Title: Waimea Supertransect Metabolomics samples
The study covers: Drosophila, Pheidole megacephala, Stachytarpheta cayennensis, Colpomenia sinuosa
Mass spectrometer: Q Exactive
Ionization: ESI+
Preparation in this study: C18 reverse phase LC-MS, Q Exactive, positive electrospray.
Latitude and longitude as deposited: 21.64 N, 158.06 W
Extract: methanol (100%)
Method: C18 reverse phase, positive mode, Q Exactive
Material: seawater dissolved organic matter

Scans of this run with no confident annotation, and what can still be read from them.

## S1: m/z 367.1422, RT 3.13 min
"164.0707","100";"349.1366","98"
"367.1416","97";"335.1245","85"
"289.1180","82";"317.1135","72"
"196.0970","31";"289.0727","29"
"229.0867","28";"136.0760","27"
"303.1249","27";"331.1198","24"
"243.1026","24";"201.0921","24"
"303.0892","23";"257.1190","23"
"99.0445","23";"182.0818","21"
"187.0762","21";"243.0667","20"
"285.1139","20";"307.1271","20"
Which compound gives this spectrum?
Small ions: 99.0445 C5H7O2+.

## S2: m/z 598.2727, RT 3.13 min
"170.0814","100" (C8H12NO3+);"128.0710","32" (C6H10NO2+)
"111.0446","14" (C6H7O2+);"202.1072","12" (C9H16NO4+)
"110.0607","11" (C6H8NO+);"184.0979","3"
"143.0709","3";"83.0500","3"
"230.1759","2";"82.0656","2"
"174.1134","2";"127.0398","2"
"99.0449","2";"187.0618","2"
"537.0036","2";"598.2810","2"
"124.0762","2";"101.0606","2"
"142.0870","1";"102.0554","1"
"100.0766","1";"392.9487","1"
Which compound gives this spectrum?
Tentative composition C25H44NO15+. Class: Organooxygen compounds. Confidence 0.80.

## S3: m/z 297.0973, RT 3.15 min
"219.0651","100" (C12H11O4+ loss of C2H6O3);"297.0974","88" (C14H17O7+ precursor)
"191.0698","76";"177.0547","75" (C10H9O3+)
"237.0739","69";"261.1139","67"
"163.0754","64" (C10H11O2+);"279.1269","63"
"233.1167","58";"219.0996","58"
"177.0906","57";"205.0488","57"
"173.0962","56" (C12H13O+);"247.0595","55"
"265.0729","53" (C13H13O6+ loss of CH4O);"233.0793","51"
"205.0846","50";"215.1071","49"
"279.0878","49" (C14H15O6+ loss of H2O);"201.0911","44" (C13H13O2+ loss of CH4O5)
"251.0904","44";"191.1060","43"
Annotation?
Ion formula C14H17O7+; adduct and structure open. This scan alone may not settle the call. Confidence 0.94.

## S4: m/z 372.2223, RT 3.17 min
"117.0550","100" (C5H9O3+);"89.0603","52" (C4H9O2+)
"133.0862","40" (C6H13O3+);"372.2193","17"
"337.1288","15";"319.1184","13"
"161.0814","9" (C7H13O4+);"355.1961","9" (C15H31O9+ loss of NH3)
"337.0919","9";"291.1234","9"
"273.1127","8";"355.2346","8"
"355.1417","7";"291.0870","6"
"277.1047","6";"309.1342","6"
"277.0715","6";"87.0447","6" (C4H7O2+)
"231.1013","5";"259.0975","5"
"319.1545","5";"245.1173","5"
Best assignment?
[M+NH4]+ of C15H30O9; a weak lead is COC(=O)COCCOCCOCCOCCOCCOCCO or something close to it. Confidence 0.51.
Chance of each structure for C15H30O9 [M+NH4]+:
- COC(=O)COCCOCCOCCOCCOCCOCCO (0.17)
- O=C(O)CCOCCOCCOCCOCCOCCOCCO (0.04)
- other (0.79)

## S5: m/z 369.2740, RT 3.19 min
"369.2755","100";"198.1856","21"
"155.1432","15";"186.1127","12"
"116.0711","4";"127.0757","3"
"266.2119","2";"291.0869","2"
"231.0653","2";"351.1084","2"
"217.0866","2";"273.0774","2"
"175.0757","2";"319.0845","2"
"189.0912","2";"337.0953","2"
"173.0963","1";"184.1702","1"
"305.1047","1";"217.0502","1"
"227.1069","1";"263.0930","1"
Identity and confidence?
Formula candidates: C20H37N2O4+, score 0.54. If right, neutral C20H36N2O4, [M+H]+. Assuming C20H37N2O4+: fragment formulas: 266.2119 C16H28NO2+, 198.1856 C12H24NO+, 189.0912 C12H13O2+, 186.1127 C9H16NO3+, 184.1702 C11H22NO+, 175.0757 C11H11O2+, 173.0963 C12H13O+, 155.1432 C10H19O+, 127.0757 C7H11O2+, 116.0711 C5H10NO2+.

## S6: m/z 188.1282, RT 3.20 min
"170.1178","100" (C9H16NO2+ loss of H2O);"125.0964","41" (C8H13O+ loss of CH5NO2)
"107.0860","39" (C8H11+ loss of CH7NO3);"97.1018","27" (C7H13+ loss of C2H5NO3)
"135.0807","24" (C9H11O+ loss of 2 H2O + NH3);"153.0912","23" (C9H13O2+ loss of H2O + NH3)
"142.1228","19" (C8H16NO+ loss of CH2O2);"124.1124","16" (C8H14N+ loss of CH2O2 + H2O)
"152.1072","15" (C9H14NO+ loss of 2 H2O);"83.0863","13" (C6H11+)
"128.0708","9" (C6H10NO2+ loss of C3H8O);"79.0550","9" (C6H7+)
"161.0713","8";"93.0705","7" (C7H9+ loss of C2H9NO3)
"111.0809","6" (C7H11O+ loss of C2H7NO2);"138.0919","6" (C8H12NO+ loss of CH6O2)
"156.1019","5" (C8H14NO2+ loss of CH4O);"109.1013","4" (C8H13+ loss of CH5NO3)
"86.0608","4" (C4H8NO+);"114.0919","4"
"171.1020","3";"81.0706","3"
What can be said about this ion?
[M+H]+ of C9H17NO3; best candidate, uncertain: 9-amino-9-oxononanoic acid, NC(=O)CCCCCCCC(=O)O. Confidence 0.52.
Chance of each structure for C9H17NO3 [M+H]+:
- 9-amino-9-oxononanoic acid, NC(=O)CCCCCCCC(=O)O (0.52)
- 8-amino-7-oxononanoic acid, CC(N)C(=O)CCCCCC(=O)O (0.07)
- 8-amino-2-methyl-8-oxooctanoic acid, CC(CCCCCC(N)=O)C(=O)O (0.05)
- other (0.36)

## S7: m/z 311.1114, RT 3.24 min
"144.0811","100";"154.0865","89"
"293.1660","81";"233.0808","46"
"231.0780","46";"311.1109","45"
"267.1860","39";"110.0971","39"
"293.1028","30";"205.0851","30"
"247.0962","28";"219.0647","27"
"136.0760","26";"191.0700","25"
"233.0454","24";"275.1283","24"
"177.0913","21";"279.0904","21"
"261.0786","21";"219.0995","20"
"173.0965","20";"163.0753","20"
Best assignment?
Tentative composition C15H19O7+. This ion alone may not settle the call.

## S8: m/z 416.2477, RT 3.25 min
"117.0550","100" (C5H9O3+);"89.0604","40" (C4H9O2+)
"133.0862","28" (C6H13O3+);"161.0810","10" (C7H13O4+)
"177.1122","8" (C8H17O4+);"399.2182","6"
"381.1155","5";"87.0447","4"
"335.1127","3";"363.1062","3"
"363.1438","3";"317.1022","3"
"353.1236","3";"303.0864","3"
"321.0976","3";"335.1496","2"
"381.1633","2";"229.0870","2"
"275.0926","2";"317.1391","2"
"243.1017","2";"103.0394","2"
Which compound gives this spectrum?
[M+NH4]+ of C17H34O10; a weak lead is COC(=O)COCCOCCOCCOCCOCCOCCOCCO or something close to it. Confidence 0.52.
Chance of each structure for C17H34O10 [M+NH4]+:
- COC(=O)COCCOCCOCCOCCOCCOCCOCCO (0.38)
- other (0.62)

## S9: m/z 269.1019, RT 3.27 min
"252.1386","100";"105.0704","41" (C8H9+)
"191.0704","24" (C11H11O3+ loss of C2H6O3);"163.0754","21" (C10H11O2+)
"209.0803","19";"149.0599","17" (C9H9O2+)
"233.1175","16";"223.0963","16" (C12H15O4+ loss of CH2O2)
"205.0861","15" (C12H13O3+ loss of CH2O2 + H2O);"237.0777","14" (C12H13O5+ loss of CH4O)
"219.0653","14" (C12H11O4+ loss of CH6O2);"251.0902","13"
"177.0547","13" (C10H9O3+ loss of C3H8O3);"177.0911","13" (C11H13O2+ loss of C2H4O4)
"269.1016","13" (C13H17O6+ precursor);"148.0759","12"
"121.0652","11" (C8H9O+);"205.1223","11"
"135.0807","11" (C9H11O+);"191.1062","10"
"145.1015","10" (C11H13+);"149.0963","9" (C10H13O+)
What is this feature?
Ion formula C13H17O6+; adduct and structure open. Confidence 1.00.

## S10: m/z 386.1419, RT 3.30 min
"99.0446","100" (C5H7O2+);"351.1450","47"
"87.0446","43" (C4H7O2+);"89.0604","42" (C4H9O2+)
"333.1337","38";"117.0551","37" (C5H9O3+)
"351.1073","37";"333.0969","26"
"305.1388","25";"291.0869","25" (C15H15O6+ loss of H10NNaO3)
"305.1025","25";"323.1133","25"
"287.1283","22";"319.0820","22"
"133.0862","22" (C6H13O3+);"273.1132","19"
"263.0921","19" (C14H15O5+);"323.1496","18"
"245.0812","17" (C14H13O4+);"337.0916","17"
"131.0707","17" (C6H11O3+);"315.1234","16"
Identity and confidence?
Tentative composition C15H25NNaO9+. This ion alone may not settle the call. Confidence 0.87.

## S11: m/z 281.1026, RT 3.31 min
"281.1031","100" (C14H17O6+ precursor);"221.0786","86"
"203.0696","78";"175.0751","74" (C11H11O2+)
"235.0958","67";"263.1288","67"
"161.0600","64" (C10H9O2+);"263.0928","62" (C14H15O5+ loss of H2O)
"217.1219","58";"161.0964","57" (C11H13O+)
"249.0776","54" (C13H13O5+ loss of CH4O);"249.0493","53"
"193.0857","52" (C11H13O3+ loss of C3H4O3);"217.0863","52" (C13H13O3+ loss of CH2O2 + H2O)
"189.0906","51";"221.0435","51"
"147.0805","50" (C10H11O+);"245.1173","49"
"263.0556","48";"203.1060","47"
"175.1115","47" (C12H15O+);"189.0544","46" (C11H9O3+ loss of C3H8O3)
What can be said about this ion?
Ion formula C14H17O6+; adduct and structure open. May be an in-source fragment. Confidence 0.92.

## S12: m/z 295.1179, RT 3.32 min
"263.1040","100";"295.1188","96" (C15H19O6+ precursor)
"189.0909","81" (C12H13O2+);"217.0856","68"
"277.1095","67" (C15H17O5+ loss of H2O);"175.0753","63" (C11H11O2+)
"235.0592","56";"203.0689","50"
"203.1064","48" (C13H15O2+ loss of C2H4O4);"249.1114","48"
"235.0941","48";"161.0965","47" (C11H13O+)
"117.0551","47" (C5H9O3+);"231.1006","47"
"189.0546","45" (C11H9O3+);"217.0505","44" (C12H9O4+ loss of C3H10O2)
"147.0804","44" (C10H11O+);"277.1447","42"
"263.0553","39";"161.0598","35" (C10H9O2+)
"217.1205","34";"259.0974","34" (C15H15O4+ loss of 2 H2O)
Best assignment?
Ion C15H19O6+, likely [M+H]+ of C15H18O6; structure open. This scan alone may not settle the call. Confidence 0.86.
Chance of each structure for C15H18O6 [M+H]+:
- Merrilactone A, CC12OC3C4(C)C(=O)OCC4(C)C4(CC1O)OC(=O)CC324 (0.10)
- other (0.90)

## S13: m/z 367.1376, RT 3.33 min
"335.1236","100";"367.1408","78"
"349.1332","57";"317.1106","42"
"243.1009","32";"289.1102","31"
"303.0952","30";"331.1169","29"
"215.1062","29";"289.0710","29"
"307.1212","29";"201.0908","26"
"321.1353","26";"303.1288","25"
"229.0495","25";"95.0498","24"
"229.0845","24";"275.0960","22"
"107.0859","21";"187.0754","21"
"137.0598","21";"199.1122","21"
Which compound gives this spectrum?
Ion formula C18H23O8+; adduct and structure open. This scan alone may not settle the call.

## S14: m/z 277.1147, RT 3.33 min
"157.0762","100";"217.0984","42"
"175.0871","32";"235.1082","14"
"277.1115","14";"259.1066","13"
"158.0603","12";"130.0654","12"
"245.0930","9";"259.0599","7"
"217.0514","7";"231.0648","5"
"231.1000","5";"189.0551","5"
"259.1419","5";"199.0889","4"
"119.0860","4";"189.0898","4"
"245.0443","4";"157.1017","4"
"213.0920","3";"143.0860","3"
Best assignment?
Not annotated.

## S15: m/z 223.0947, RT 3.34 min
"223.0943","100" (C10H16NaO4+ precursor);"163.0753","43" (C10H11O2+ loss of H5NaO2)
"177.0910","35";"135.0807","34" (C9H11O+ loss of CH5NaO3)
"205.0856","31";"163.1118","27"
"149.0962","23" (C10H13O+ loss of H3NaO3);"205.1218","23"
"163.0391","20";"109.0653","20" (C7H9O+)
"107.0860","19" (C8H11+);"149.0598","18" (C9H9O2+ loss of CH7NaO2)
"121.0651","18" (C8H9O+);"135.1169","17"
"177.0549","15";"177.1266","15"
"135.0444","15" (C8H7O2+ loss of C2H9NaO2);"145.1013","14"
"121.1014","13" (C9H13+);"93.0705","12" (C7H9+)
"131.0858","12" (C10H11+ loss of H5NaO4);"159.1169","12"
Best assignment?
Tentative composition C10H16NaO4+. This scan alone may not settle the call. Confidence 0.88.
